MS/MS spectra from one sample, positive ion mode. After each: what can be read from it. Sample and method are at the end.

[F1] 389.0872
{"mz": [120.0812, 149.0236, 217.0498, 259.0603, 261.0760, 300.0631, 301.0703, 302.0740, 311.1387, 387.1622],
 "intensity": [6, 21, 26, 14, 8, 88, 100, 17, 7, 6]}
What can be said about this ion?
Small ions: 120.0812 C8H10N+. No formula scored well. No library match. It comes off at 4.0 min.

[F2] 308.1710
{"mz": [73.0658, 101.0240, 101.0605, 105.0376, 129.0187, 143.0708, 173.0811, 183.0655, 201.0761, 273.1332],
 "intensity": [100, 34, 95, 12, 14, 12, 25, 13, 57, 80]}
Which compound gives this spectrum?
Small ions: 143.0708 C7H11O3+, 101.0605 C5H9O2+, 101.0240 C4H5O3+, 73.0658 C4H9O+. Formula candidates: C13H26NO7+ (68% of fragment height). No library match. It comes off at 4.0 min.

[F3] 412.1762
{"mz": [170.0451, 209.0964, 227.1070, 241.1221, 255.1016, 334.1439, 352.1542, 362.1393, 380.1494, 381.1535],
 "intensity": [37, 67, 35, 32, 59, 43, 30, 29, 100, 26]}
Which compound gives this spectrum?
Likely metal adduct ion. It comes off at 4.1 min.

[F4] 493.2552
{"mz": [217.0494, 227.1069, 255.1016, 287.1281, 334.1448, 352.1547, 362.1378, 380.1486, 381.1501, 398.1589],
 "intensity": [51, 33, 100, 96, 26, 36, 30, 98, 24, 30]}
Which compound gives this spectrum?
No formula scored well. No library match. It comes off at 4.1 min.

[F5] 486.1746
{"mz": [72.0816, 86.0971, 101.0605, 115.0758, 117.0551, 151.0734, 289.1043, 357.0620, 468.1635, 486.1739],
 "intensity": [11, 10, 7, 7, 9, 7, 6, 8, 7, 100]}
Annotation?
Small ions: 117.0551 C5H9O3+, 115.0758 C6H11O2+, 101.0605 C5H9O2+, 86.0971 C5H12N+, 72.0816 C4H10N+. No formula scored well. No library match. It comes off at 4.1 min.

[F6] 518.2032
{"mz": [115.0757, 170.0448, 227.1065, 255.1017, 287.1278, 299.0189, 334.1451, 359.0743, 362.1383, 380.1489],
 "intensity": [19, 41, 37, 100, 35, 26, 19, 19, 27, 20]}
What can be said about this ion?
Small ions: 115.0757 C6H11O2+. Formula candidates: C26H32NO10+ (92% of fragment height). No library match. It comes off at 4.1 min.

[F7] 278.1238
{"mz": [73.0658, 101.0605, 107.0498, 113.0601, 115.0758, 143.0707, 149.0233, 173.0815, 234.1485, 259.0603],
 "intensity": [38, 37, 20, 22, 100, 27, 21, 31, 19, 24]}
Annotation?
Formula candidates: C11H20NO7+ (82% of fragment height). Top candidate: [M+H]+ of C11H19NO7. Under C11H20NO7+: peaks explained: 173.0815 C8H13O4+, 149.0233 C8H5O3+, 143.0707 C7H11O3+, 115.0758 C6H11O2+, 113.0601 C6H9O2+, 107.0498 C7H7O+, 101.0605 C5H9O2+, 73.0658 C4H9O+. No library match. It comes off at 4.1 min.

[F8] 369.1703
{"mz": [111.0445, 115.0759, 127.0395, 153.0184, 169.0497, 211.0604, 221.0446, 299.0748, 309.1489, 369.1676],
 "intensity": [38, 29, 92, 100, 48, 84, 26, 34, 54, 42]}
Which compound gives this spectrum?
Small ions: 127.0395 C6H7O3+, 115.0759 C6H11O2+, 111.0445 C6H7O2+. No formula scored well. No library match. It comes off at 4.1 min.

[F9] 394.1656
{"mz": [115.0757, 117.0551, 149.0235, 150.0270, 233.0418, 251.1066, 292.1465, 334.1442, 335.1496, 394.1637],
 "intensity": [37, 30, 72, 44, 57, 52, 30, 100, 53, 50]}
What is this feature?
Small ions: 117.0551 C5H9O3+, 115.0757 C6H11O2+. No formula scored well. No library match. It comes off at 4.1 min.

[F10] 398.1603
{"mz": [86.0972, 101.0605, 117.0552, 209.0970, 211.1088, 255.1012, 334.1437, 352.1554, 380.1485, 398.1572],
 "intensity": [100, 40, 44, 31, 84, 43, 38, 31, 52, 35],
 "assignment": ["C5H12N+", "C5H9O2+", "C5H9O3+", "C15H13O+", "", "", "C21H20NO3+", "C21H22NO4+", "", "C22H24NO6+ precursor"]}
What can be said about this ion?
Tentative composition C22H24NO6+. Another ion of the same compound would help confirm this. It comes off at 4.1 min.

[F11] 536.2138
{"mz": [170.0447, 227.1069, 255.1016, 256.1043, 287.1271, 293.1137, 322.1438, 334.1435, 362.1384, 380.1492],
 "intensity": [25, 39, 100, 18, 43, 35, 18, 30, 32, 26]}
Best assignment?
No formula scored well. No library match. It comes off at 4.1 min.

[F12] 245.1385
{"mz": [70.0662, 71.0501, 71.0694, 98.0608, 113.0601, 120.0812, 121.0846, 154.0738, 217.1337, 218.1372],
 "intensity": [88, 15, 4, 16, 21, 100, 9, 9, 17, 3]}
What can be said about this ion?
Small ions: 120.0812 C8H10N+, 113.0601 C6H9O2+, 98.0608 C5H8NO+, 71.0501 C4H7O+. No formula scored well. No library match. It comes off at 4.2 min.

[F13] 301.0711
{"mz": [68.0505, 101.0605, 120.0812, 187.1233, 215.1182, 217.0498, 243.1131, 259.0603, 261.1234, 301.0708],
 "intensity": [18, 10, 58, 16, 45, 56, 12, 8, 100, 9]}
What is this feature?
Small ions: 120.0812 C8H10N+, 101.0605 C5H9O2+, 68.0505 C4H6N+. No formula scored well. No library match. It comes off at 4.2 min.

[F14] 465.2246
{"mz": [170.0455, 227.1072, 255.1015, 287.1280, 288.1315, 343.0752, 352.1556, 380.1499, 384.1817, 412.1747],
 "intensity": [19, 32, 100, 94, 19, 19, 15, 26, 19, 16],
 "assignment": ["C7H8NO4+", "C15H15O2+", "C16H15O3+", "C17H19O4+", "", "", "C21H22NO4+", "C22H22NO5+", "C22H26NO5+", ""]}
What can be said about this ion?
Tentative composition C23H33N2O8+. It comes off at 4.2 min.

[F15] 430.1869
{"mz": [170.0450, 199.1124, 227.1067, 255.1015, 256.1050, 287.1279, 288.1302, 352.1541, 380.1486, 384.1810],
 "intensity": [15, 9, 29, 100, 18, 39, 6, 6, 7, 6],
 "assignment": ["C7H8NO4+", "C14H15O+", "C15H15O2+", "C16H15O3+", "", "C17H19O4+", "", "C21H22NO4+", "", "C22H26NO5+"]}
What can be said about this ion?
Likely formula C23H27NO7 ([M+H]+, ion C23H28NO7+). It comes off at 4.3 min.

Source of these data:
Organism: Fusarium fujikuroi
Acquired on: Q Exactive
Sample metadata: medium: low-nitrogen ICI medium (6 mM NH4NO3); treatment: conditioned medium of R. solanacearum ΔrmyA mutant (no ralsolamycin); material: culture extract
Study: Fusarium
